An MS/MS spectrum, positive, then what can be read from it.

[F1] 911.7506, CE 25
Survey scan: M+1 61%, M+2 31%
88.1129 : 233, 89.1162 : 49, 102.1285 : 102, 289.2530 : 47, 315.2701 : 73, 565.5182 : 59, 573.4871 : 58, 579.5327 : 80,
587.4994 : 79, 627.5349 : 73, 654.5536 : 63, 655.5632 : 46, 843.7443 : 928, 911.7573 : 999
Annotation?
Composition C56H104KO6+; not identified further. Another ion of the same compound would help confirm this. Retention time: 1034 s.

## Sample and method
Organism or sample type: Mus musculus
Acquired on: Thermo Q Exactive Plus Orbitrap
Study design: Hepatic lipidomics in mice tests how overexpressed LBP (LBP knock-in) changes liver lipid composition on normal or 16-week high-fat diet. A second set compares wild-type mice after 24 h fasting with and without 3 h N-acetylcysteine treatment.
This injection: method: positive mode, reversed phase C18; material: liver; time: 16 weeks; treatment: high-fat diet; genotype: LBP overexpression knock-in (LBP KI/KI)
Data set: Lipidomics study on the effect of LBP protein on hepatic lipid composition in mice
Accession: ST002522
